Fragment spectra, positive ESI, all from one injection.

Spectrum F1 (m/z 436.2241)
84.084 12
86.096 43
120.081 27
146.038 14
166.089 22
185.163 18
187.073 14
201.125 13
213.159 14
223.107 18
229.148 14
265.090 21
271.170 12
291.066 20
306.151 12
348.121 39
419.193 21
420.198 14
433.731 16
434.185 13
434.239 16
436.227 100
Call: Small ions: 120.081 C8H10N+, 86.096 C5H12N+. Eluted at 2.5 min.

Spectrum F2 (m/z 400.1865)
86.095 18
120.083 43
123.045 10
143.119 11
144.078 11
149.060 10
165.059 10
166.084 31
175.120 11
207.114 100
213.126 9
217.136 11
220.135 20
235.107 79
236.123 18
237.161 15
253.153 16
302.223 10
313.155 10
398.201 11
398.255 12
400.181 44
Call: Tentative composition C21H26N3O5+. Estimated probability 0.58. Eluted at 2.7 min.
Peak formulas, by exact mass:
313.155 C18H21N2O3+ (loss of C3H5NO2)
253.153 C13H21N2O3+ (loss of C8H5NO2)
237.161 C13H21N2O2+ (loss of C8H5NO3)
236.123 C8H18N3O5+ (loss of C13H8)
235.107 C12H15N2O3+ (loss of C9H11NO2)
207.114 C11H15N2O2+ (loss of C10H11NO3)
149.060 C9H9O2+
144.078 C5H10N3O2+
143.119 C7H15N2O+
123.045 C7H7O2+
86.095 C5H12N+
Ranked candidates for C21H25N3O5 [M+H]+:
Ser-Phe-Phe, NC(CO)C(=O)NC(Cc1ccccc1)C(=O)NC(Cc1ccccc1)C(=O)O (29%)
Ala-Tyr-Phe, CC(N)C(=O)NC(Cc1ccc(O)cc1)C(=O)NC(Cc1ccccc1)C(=O)O (11%)
Phe-Ser-Phe, NC(Cc1ccccc1)C(=O)NC(CO)C(=O)NC(Cc1ccccc1)C(=O)O (7%)
not listed (53%)

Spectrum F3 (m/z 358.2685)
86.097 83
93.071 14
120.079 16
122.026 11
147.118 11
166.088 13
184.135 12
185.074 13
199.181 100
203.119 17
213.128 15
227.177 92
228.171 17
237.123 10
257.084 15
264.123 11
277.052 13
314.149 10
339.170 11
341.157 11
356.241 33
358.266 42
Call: Ion C18H36N3O4+, likely [M+H]+ of C18H35N3O4; structure open. A better scan would help confirm this. Estimated probability 0.90. Eluted at 2.7 min.
Peak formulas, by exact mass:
228.171 C11H22N3O2+ (loss of C7H14O2)
227.177 C12H23N2O2+ (loss of C6H13NO2)
199.181 C11H23N2O+ (loss of C7H13NO3)
93.071 C7H9+
86.097 C5H12N+
Ranked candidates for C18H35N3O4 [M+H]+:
Leu-leu-leu, CC(C)CC(N)C(=O)NC(CC(C)C)C(=O)NC(CC(C)C)C(=O)O (11%)
Ile-Ile-Ile, CCC(C)C(N)C(=O)NC(C(=O)NC(C(=O)O)C(C)CC)C(C)CC (3%)
Ile-Leu-Leu, CCC(C)C(N)C(=O)NC(CC(C)C)C(=O)NC(CC(C)C)C(=O)O (3%)
not listed (83%)

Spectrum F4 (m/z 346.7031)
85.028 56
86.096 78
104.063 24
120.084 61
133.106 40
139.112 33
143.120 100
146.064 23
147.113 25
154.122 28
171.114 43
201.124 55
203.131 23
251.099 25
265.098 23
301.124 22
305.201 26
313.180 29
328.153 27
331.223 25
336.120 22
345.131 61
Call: Small ions: 139.112 C9H15O+, 86.096 C5H12N+, 85.028 C4H5O2+. Eluted at 2.7 min.

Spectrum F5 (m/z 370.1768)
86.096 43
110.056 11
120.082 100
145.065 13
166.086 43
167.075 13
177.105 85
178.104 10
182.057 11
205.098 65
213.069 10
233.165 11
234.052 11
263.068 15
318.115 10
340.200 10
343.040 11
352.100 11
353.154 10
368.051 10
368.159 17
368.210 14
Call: Composition C20H24N3O4+; not identified further. Eluted at 2.7 min.

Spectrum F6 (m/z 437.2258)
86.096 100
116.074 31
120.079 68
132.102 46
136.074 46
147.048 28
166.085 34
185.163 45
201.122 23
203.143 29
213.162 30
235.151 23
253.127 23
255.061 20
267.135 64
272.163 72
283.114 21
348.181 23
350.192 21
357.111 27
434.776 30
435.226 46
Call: Small ions: 86.096 C5H12N+. Eluted at 2.6 min.

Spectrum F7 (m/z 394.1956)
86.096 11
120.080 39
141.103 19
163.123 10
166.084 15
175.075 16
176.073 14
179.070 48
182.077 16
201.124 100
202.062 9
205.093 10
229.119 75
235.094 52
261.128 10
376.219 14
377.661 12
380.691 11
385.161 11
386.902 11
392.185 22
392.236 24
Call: Small ions: 141.103 C7H13N2O+, 86.096 C5H12N+. Eluted at 2.6 min.

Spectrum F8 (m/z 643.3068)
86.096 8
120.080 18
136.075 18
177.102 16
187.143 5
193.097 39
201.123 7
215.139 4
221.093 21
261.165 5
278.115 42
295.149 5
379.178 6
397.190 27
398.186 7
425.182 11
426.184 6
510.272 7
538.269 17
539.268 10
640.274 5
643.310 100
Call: Ion C31H43N6O9+, likely [M+H]+ of C31H42N6O9; structure open. Estimated probability 0.80. Eluted at 2.6 min.
Peak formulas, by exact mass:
643.310 C31H43N6O9+ (precursor)
539.268 C25H39N4O9+ (loss of C6H4N2)
538.269 C28H36N5O6+ (loss of C3H7NO3)
398.186 C13H28N5O9+
397.190 C21H25N4O4+
261.165 C20H21+
221.093 C11H13N2O3+
215.139 C10H19N2O3+
201.123 C9H17N2O3+
193.097 C10H13N2O2+
177.102 C10H13N2O+
136.075 C8H10NO+
120.080 C8H10N+
86.096 C5H12N+
Ranked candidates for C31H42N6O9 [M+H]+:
CCC(C)C(N)C(=O)NC(Cc1ccccc1)C(=O)NCC(=O)NCC(=O)NC(Cc1ccc(O)cc1)C(=O)NC(CO)C(=O)O (in silico) (8%)
CC(N)C(=O)NC(Cc1ccccc1)C(=O)NC(Cc1ccc(O)cc1)C(=O)NCC(=O)NC(C(=O)NC(CO)C(=O)O)C(C)C (5%)
not listed (87%)

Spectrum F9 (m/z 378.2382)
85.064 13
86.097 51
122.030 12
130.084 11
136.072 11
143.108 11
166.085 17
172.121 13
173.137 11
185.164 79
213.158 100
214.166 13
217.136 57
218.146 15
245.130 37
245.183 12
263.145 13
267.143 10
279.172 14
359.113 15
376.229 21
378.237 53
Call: Ion C20H32N3O4+, likely [M+H]+ of C20H31N3O4; structure open. A better scan would help confirm this. Estimated probability 0.92. Eluted at 2.5 min.
Peak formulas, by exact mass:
378.237 C20H32N3O4+ (precursor)
279.172 C15H23N2O3+ (loss of C5H9NO)
245.130 C14H17N2O2+ (loss of C6H15NO2)
213.158 C11H21N2O2+ (loss of C9H11NO2)
185.164 C10H21N2O+ (loss of C10H11NO3)
166.085 C9H12NO2+
136.072 C3H10N3O3+
86.097 C5H12N+
85.064 C5H9O+
Ranked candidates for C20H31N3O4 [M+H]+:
Leu-Val-Phe, CC(C)CC(N)C(=O)NC(C(=O)NC(Cc1ccccc1)C(=O)O)C(C)C (14%)
Ile-Val-Phe, CCC(C)C(N)C(=O)NC(C(=O)NC(Cc1ccccc1)C(=O)O)C(C)C (7%)
Val-Ile-Phe, CCC(C)C(NC(=O)C(N)C(C)C)C(=O)NC(Cc1ccccc1)C(=O)O (4%)
Val-Leu-Phe, CC(C)CC(NC(=O)C(N)C(C)C)C(=O)NC(Cc1ccccc1)C(=O)O (3%)
not listed (72%)

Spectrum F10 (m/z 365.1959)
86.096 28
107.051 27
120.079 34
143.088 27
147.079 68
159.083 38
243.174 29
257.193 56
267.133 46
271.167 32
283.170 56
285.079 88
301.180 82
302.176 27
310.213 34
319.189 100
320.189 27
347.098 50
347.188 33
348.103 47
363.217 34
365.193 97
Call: Mass differences fit CH2O2 to 319.189, CH2O2 + H2O to 301.180. Small ions: 86.096 C5H12N+. Eluted at 2.8 min.

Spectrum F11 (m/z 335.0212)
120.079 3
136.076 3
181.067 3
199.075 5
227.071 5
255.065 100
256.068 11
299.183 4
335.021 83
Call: Ion C15H11O7S+, likely [M+H]+ of C15H10O7S; structure open. Class: Isoflavonoids. A better scan would help confirm this. Estimated probability 0.92. Eluted at 2.6 min.
Peak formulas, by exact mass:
335.021 C15H11O7S+ (precursor)
255.065 C15H11O4+ (loss of SO3)
227.071 C14H11O3+ (loss of CO4S)
199.075 C13H11O2+ (loss of C2O5S)
Ranked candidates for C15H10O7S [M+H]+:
[3-(4-hydroxyphenyl)-4-oxochromen-7-yl] hydrogen sulfate, O=c1c(-c2ccc(O)cc2)coc2cc(OS(=O)(=O)O)ccc12 (17%)
Daidzein 4'-sulfate, O=c1c(-c2ccc(OS(=O)(=O)O)cc2)coc2cc(O)ccc12 (11%)
not listed (72%)

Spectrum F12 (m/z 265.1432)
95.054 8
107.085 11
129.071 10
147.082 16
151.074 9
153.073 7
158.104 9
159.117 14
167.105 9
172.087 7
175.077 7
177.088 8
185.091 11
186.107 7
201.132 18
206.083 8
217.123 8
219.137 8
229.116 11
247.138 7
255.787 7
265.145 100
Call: Ion C15H21O4+, likely [M+H]+ of C15H20O4; structure open. Eluted at 2.6 min.

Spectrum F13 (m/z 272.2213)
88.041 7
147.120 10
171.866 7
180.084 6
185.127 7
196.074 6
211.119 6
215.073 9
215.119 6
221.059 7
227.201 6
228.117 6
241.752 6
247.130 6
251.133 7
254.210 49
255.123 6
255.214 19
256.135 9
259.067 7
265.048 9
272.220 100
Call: Tentative composition C15H30NO3+. Eluted at 2.8 min.

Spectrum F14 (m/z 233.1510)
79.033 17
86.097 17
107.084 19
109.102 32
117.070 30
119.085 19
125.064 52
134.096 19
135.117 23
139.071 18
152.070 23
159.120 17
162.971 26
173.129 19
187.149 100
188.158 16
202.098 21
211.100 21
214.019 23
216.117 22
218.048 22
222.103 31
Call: Mass differences fit C2H4O2 to 173.129. Small ions: 135.117 C10H15+, 109.102 C8H13+, 86.097 C5H12N+. Eluted at 2.8 min.

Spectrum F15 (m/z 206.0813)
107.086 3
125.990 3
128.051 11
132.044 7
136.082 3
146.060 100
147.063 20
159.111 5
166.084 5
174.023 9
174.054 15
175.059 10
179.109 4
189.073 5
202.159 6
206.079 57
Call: Mass differences fit CH4O to 174.054, C2H4O2 to 146.060. Formula candidates: C11H12NO3+ 0.85. Top candidate: [M+H]+ of C11H11NO3. If C11H12NO3+: peaks explained: 174.054 C10H8NO2+, 146.060 C9H8NO+, 132.044 C8H6NO+, 128.051 C9H6N+. Eluted at 2.7 min.

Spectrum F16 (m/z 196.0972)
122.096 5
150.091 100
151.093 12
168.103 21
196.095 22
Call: Mass differences fit CO to 168.103, CH2O2 to 150.091. Formula candidates: C10H14NO3+ 0.94. Top candidate: [M+H]+ of C10H13NO3. If C10H14NO3+: main product ions: 168.103 C9H14NO2+, 150.091 C9H12NO+, 122.096 C8H12N+. Eluted at 2.8 min.

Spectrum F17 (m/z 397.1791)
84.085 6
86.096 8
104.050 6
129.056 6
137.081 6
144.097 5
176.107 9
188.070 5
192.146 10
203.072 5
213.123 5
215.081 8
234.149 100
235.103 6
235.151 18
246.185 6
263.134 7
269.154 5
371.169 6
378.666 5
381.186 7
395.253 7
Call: Tentative composition C19H29N2O5S+. Class: Carboxylic acids and derivatives. A better scan would help confirm this. Estimated probability 0.79. Eluted at 2.9 min.
Peak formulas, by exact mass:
246.185 C16H24NO+ (loss of C3H5NO4S)
234.149 C14H20NO2+ (loss of C5H9NO3S)
215.081 C12H11N2O2+ (loss of C7H18O3S)
213.123 C10H17N2O3+ (loss of C9H12O2S)
203.072 C12H11O3+ (loss of C7H18N2O2S)
188.070 C11H10NO2+
176.107 C11H14NO+
137.081 C5H13O4+
129.056 C6H9O3+
104.050 C7H6N+
86.096 C5H12N+

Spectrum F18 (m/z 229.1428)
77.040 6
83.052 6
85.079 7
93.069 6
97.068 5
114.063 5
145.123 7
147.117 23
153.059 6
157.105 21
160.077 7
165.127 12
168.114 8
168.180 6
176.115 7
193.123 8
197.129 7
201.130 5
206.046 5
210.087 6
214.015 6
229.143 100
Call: Tentative composition C12H21O4+. Eluted at 2.9 min.

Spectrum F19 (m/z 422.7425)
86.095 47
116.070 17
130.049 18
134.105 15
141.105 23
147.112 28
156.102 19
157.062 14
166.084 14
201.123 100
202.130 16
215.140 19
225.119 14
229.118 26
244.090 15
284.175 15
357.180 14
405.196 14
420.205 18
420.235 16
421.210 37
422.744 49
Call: Small ions: 147.112 C6H15N2O2+, 116.070 C5H10NO2+. Eluted at 2.5 min.

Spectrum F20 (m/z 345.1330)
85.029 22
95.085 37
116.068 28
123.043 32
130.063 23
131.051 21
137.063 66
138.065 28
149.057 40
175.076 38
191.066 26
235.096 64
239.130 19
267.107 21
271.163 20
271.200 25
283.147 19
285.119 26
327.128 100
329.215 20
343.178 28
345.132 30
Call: Ion C19H21O6+, likely [M+H]+ of C19H20O6; structure open. Eluted at 2.6 min.

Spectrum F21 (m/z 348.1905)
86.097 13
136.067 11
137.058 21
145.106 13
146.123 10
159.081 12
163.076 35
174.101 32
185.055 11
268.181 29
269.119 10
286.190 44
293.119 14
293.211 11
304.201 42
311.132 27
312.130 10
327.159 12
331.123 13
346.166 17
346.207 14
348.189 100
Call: Mass differences fit CO2 to 304.201. Small ions: 86.097 C5H12N+. Formula candidates: C18H26N3O4+ 0.33. Eluted at 2.8 min.

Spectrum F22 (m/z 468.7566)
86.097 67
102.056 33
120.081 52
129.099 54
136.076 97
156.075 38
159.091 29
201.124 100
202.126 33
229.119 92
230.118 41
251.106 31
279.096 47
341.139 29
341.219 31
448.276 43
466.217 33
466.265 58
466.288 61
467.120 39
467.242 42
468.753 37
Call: Small ions: 159.091 C10H11N2+, 120.081 C8H10N+, 102.056 C4H8NO2+, 86.097 C5H12N+. Eluted at 2.8 min.

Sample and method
Organism or sample type: Mus musculus
Instrument: Bruker impact HD (Q-TOF)
Time: embryonic day 17.5
Material: cecum
Project: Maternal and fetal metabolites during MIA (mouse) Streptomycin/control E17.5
